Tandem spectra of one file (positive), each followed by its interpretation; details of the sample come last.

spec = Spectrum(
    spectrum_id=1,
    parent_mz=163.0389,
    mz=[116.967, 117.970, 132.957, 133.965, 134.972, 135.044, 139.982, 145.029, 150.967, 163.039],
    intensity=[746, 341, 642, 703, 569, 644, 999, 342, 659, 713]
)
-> Tentative composition C9H7O3+. Some main peaks are unassigned, so the spectrum may be mixed. tR 377 s.

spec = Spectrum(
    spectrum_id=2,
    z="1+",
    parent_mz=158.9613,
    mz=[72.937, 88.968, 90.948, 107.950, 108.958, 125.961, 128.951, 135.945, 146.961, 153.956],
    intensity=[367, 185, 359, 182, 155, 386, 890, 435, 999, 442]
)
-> Likely inorganic or metal-containing ion. Estimated probability 0.80. tR 378 s.

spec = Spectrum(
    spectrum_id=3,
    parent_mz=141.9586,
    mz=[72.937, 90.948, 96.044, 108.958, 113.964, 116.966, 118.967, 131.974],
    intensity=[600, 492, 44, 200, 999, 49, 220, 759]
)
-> Likely inorganic or metal-containing ion. Estimated probability 0.80. tR 379 s.

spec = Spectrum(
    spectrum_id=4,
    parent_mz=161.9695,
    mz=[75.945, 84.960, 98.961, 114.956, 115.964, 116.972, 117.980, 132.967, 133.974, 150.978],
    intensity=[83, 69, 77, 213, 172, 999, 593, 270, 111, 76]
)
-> Likely inorganic or metal-containing ion. Estimated probability 0.80. tR 379 s.

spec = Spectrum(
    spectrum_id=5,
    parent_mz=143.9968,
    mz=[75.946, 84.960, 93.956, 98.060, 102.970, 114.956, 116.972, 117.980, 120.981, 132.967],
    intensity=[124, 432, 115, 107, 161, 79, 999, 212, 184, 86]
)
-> Likely inorganic or metal-containing ion. A better scan would help confirm this. Estimated probability 0.78. tR 379 s.

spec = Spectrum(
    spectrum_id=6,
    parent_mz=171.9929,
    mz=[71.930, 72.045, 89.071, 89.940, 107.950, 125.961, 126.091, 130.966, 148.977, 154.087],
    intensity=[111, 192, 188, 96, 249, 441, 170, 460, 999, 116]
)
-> Reads as iron adduct ion (FeC4H8N2O2+). Estimated probability 0.90. tR 380 s.

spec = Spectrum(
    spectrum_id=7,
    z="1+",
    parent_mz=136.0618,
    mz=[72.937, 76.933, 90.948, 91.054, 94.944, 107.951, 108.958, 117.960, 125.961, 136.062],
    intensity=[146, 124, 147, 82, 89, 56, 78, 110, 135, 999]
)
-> Tentative composition C5H6N5+. tR 381 s.

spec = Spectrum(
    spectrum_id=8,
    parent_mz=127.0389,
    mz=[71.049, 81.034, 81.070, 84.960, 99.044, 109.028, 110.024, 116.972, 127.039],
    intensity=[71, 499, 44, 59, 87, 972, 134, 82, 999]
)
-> Composition C6H7O3+; not identified further. A better scan would help confirm this. Estimated probability 0.98. tR 381 s.
Peaks: 71.049 = C4H7O+ loss of C2O2; 81.034 = C5H5O+ loss of CH2O2; 99.044 = C5H7O2+ loss of CO; 109.028 = C6H5O2+ loss of H2O; 127.039 = C6H7O3+ (precursor)

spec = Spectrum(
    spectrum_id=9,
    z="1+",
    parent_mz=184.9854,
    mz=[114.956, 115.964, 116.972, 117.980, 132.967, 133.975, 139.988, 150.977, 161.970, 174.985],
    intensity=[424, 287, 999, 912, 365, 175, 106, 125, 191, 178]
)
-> Likely inorganic or metal-containing ion. Estimated probability 0.80. tR 381 s.

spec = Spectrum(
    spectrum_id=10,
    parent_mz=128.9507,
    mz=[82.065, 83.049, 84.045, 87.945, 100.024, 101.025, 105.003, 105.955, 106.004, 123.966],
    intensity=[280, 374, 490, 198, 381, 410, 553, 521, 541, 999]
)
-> Formula: undetermined. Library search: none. tR 382 s.

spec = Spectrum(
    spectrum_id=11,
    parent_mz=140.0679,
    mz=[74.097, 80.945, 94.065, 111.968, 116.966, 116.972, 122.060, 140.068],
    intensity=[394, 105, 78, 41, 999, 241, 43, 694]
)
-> Likely inorganic or metal-containing ion. A better scan would help confirm this. Estimated probability 0.74. tR 382 s.

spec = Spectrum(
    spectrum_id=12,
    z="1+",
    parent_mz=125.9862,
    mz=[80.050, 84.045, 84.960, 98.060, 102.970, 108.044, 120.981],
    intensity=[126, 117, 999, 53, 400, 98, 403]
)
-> Reads as calcium adduct ion (CaC3H4NO2+). Estimated probability 0.65. tR 383 s.

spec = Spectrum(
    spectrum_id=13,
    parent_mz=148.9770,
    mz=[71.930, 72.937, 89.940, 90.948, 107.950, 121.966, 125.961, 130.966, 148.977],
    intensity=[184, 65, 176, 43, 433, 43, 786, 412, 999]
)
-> Reads as iron adduct ion (FeC2H7NO3+). Estimated probability 0.97. tR 384 s.

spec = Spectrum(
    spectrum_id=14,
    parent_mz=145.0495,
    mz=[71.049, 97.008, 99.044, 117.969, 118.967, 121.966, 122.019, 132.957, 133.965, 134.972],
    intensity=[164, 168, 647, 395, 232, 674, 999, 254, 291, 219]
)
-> Composition C6H9O4+; not identified further. Some main peaks are unassigned, so the spectrum may be mixed. tR 385 s.

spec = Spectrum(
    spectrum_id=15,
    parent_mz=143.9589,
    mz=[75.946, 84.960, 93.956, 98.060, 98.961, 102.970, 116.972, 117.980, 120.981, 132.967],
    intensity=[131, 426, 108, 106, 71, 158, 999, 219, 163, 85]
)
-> Likely inorganic or metal-containing ion. Estimated probability 0.80. tR 385 s.

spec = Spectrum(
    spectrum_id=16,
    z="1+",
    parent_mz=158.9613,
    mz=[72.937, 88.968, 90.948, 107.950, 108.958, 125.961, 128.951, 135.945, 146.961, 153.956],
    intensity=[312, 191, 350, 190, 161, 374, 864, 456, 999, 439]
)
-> Likely inorganic or metal-containing ion. Estimated probability 0.80. tR 387 s.

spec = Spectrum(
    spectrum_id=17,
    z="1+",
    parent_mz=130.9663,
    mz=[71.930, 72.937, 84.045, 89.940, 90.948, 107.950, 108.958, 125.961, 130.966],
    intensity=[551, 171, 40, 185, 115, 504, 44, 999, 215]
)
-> Likely inorganic or metal-containing ion. Estimated probability 0.80. tR 388 s.

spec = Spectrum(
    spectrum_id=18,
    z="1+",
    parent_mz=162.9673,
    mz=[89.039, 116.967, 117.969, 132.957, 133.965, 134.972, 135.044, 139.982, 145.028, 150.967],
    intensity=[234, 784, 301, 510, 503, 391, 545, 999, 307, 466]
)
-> Likely inorganic or metal-containing ion. A better scan would help confirm this. Estimated probability 0.78. tR 388 s.

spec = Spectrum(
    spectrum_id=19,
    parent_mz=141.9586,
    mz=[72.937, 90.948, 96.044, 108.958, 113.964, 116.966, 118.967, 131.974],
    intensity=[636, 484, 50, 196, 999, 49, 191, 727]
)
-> Likely inorganic or metal-containing ion. Estimated probability 0.80. tR 388 s.

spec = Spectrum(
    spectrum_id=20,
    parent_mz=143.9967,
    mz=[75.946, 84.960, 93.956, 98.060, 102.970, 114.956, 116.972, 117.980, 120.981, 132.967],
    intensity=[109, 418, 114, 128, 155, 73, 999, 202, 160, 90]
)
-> Likely inorganic or metal-containing ion. A better scan would help confirm this. Estimated probability 0.78. tR 389 s.

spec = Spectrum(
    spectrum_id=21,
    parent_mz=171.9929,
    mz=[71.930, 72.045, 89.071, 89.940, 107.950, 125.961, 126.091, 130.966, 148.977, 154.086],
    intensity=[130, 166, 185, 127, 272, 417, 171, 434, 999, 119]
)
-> Reads as iron adduct ion (FeC4H8N2O2+). Estimated probability 0.90. tR 390 s.

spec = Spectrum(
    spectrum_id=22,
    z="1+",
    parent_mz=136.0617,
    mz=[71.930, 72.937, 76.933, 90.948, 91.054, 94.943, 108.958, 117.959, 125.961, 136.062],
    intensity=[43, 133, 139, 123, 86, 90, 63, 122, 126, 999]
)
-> Tentative composition C5H6N5+. tR 390 s.

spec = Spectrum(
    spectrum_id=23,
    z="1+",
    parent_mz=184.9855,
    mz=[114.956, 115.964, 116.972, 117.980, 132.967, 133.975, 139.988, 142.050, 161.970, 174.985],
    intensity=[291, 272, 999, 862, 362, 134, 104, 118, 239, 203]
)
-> Likely inorganic or metal-containing ion. Estimated probability 0.80. tR 391 s.

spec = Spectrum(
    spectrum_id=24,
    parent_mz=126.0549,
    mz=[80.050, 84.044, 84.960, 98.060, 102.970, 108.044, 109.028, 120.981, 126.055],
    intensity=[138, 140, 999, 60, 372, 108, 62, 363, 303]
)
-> C6H8NO2+; most likely C6H7NO2 as [M+H]+. No structure assigned. Some main peaks are unassigned, so the spectrum may be mixed. tR 391 s.

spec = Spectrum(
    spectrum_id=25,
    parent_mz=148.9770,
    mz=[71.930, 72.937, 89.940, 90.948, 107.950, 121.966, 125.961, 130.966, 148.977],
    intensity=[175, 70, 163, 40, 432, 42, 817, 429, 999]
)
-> Reads as iron adduct ion (FeC2H7NO3+). Estimated probability 0.97. tR 393 s.

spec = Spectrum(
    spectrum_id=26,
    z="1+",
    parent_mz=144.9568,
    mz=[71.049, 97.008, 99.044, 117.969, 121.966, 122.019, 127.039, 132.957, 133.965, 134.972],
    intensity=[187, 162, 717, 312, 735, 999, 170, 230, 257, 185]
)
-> Formula: undetermined. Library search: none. tR 393 s.

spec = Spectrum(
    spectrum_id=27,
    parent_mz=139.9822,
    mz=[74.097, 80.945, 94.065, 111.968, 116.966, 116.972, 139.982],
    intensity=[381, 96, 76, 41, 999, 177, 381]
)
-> Likely inorganic or metal-containing ion. A better scan would help confirm this. Estimated probability 0.78. tR 395 s.

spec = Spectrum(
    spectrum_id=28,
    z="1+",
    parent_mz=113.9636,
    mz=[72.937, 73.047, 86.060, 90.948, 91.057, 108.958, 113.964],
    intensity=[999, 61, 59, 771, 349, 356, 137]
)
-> Reads as iron adduct ion (FeC2H4NO+). Estimated probability 0.97. tR 395 s.

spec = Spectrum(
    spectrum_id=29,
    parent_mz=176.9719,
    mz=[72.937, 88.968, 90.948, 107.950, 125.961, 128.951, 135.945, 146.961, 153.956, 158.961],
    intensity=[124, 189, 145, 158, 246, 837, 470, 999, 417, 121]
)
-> Likely inorganic or metal-containing ion. Estimated probability 0.80. tR 396 s.

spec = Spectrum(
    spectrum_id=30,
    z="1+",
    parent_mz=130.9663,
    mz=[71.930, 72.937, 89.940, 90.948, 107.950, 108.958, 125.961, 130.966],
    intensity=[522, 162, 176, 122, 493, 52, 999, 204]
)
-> Likely inorganic or metal-containing ion. Estimated probability 0.80. tR 397 s.

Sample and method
Acquired on: Q Exactive
Method: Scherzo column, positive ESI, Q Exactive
Run type: blank
Project: Tomato Endophyte Positive Mode
Tags: Tomato, Endophyte
MassIVE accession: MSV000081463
